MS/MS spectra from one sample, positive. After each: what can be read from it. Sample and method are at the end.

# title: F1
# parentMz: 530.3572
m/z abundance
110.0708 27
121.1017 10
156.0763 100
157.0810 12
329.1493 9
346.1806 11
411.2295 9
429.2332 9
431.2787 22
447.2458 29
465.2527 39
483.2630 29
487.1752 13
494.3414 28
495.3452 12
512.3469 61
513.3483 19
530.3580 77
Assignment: [M+H]+ of C30H47N3O5; a weak lead is His-DCA, CC(CCC(=O)NC(Cc1cnc[nH]1)C(=O)O)C1CCC2C3CCC4CC(O)CCC4(C)C3CC(O)C12C or something close to it. This scan alone may not settle the call. Retention time: 5.1 min.
Assigned peaks: 530.3580 precursor | 512.3469 C30H46N3O4+ | 431.2787 C26H39O5+ | 329.1493 C18H21N2O4+ | 156.0763 C6H10N3O2+ | 121.1017 C9H13+ | 110.0708 C5H8N3+

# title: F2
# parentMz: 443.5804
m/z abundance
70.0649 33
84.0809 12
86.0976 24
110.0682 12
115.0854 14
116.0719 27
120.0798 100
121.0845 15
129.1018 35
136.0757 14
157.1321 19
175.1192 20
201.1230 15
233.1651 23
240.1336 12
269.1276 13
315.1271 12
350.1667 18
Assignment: Low-mass fragments fit 136.0757 C8H10NO+, 129.1018 C6H13N2O+, 84.0809 C5H10N+, 70.0649 C4H8N+. No formula scored well. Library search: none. Retention time: 3.4 min.

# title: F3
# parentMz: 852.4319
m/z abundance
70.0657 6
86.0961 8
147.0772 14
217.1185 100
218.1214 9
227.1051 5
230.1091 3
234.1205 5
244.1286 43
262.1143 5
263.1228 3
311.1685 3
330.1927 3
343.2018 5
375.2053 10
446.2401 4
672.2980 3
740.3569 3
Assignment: Low-mass fragments fit 86.0961 C5H12N+, 70.0657 C4H8N+. No formula scored well. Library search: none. Retention time: 4.3 min.

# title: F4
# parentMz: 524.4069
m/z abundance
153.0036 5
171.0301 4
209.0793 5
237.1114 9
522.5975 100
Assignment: Tentative composition C27H59NO6P+. This scan alone may not settle the call. Some main peaks are unassigned, so the spectrum may be mixed. Retention time: 9.2 min.

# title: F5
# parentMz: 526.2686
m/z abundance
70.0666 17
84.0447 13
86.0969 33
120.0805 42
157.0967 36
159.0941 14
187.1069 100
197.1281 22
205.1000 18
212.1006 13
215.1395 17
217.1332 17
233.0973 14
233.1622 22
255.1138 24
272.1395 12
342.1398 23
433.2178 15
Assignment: Low-mass fragments fit 120.0805 C8H10N+, 86.0969 C5H12N+, 84.0447 C4H6NO+. No formula scored well. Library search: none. Retention time: 3.9 min.

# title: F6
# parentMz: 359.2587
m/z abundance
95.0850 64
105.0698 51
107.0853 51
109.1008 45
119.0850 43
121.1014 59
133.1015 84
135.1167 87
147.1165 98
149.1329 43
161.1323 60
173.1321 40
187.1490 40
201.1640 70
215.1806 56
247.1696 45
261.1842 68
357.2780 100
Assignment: Tentative composition C23H35O3+. Likely class: Steroids and steroid derivatives. Retention time: 5.3 min.
Assigned peaks: 261.1842 C17H25O2+ | 247.1696 C16H23O2+ | 201.1640 C15H21+ | 187.1490 C14H19+ | 173.1321 C13H17+ | 161.1323 C12H17+ | 149.1329 C11H17+ | 147.1165 C11H15+ | 135.1167 C10H15+ | 133.1015 C10H13+ | 121.1014 C9H13+ | 119.0850 C9H11+ | 109.1008 C8H13+ | 107.0853 C8H11+ | 105.0698 C8H9+ | 95.0850 C7H11+
Structure candidates for C23H34O3 [M+H]+, most likely first: CC(=O)OC1CCC2(C)C(CCC3C2CCC24CCC(=O)C2CCC34)C1 (0.10) | not listed (0.90)

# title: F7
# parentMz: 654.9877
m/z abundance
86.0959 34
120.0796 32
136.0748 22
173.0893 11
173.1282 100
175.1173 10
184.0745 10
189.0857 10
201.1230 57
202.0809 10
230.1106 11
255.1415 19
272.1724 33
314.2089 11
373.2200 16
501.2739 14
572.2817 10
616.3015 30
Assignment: Low-mass fragments fit 173.1282 C8H17N2O2+, 86.0959 C5H12N+. No formula scored well. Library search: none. Retention time: 3.9 min.

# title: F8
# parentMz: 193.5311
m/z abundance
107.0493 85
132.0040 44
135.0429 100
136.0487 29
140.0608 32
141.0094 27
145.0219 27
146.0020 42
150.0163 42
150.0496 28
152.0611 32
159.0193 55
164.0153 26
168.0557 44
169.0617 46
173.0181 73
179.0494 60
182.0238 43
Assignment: No formula scored well. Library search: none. Retention time: 4.8 min.

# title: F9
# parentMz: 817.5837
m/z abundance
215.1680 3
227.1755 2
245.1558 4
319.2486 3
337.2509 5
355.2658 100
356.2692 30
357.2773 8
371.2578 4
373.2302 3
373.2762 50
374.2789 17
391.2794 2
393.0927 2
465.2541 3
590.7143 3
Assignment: Tentative composition C48H81O10+. This ion alone may not settle the call. Retention time: 5.6 min.

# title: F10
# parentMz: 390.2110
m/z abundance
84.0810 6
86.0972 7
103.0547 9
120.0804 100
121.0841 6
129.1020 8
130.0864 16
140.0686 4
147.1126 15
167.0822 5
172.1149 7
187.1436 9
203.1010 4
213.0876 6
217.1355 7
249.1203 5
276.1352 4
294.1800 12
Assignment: Low-mass fragments fit 147.1126 C6H15N2O2+, 130.0864 C6H12NO2+, 129.1020 C6H13N2O+, 120.0804 C8H10N+, 103.0547 C8H7+, 84.0810 C5H10N+. No formula scored well. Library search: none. Retention time: 3.8 min.

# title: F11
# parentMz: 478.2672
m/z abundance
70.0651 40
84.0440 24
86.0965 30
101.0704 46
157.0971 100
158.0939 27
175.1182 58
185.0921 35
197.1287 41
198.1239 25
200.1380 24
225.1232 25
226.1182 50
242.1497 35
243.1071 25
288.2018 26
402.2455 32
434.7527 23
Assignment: Low-mass fragments fit 157.0971 C7H13N2O2+, 101.0704 C4H9N2O+, 86.0965 C5H12N+, 84.0440 C4H6NO+, 70.0651 C4H8N+. No formula scored well. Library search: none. Retention time: 3.4 min.

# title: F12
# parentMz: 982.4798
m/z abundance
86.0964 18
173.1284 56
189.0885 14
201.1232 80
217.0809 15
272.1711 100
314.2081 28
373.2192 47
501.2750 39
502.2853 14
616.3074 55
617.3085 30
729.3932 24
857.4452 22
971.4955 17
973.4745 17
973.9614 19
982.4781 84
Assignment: Low-mass fragments fit 173.1284 C8H17N2O2+, 86.0964 C5H12N+. No formula scored well. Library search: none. Retention time: 3.9 min.

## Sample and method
Species: Acinonyx jubatus
Instrument: maXis
Sample metadata: material: feces; method: C18 positive ESI maXis; health: unhealthy; time: Day 2
Study: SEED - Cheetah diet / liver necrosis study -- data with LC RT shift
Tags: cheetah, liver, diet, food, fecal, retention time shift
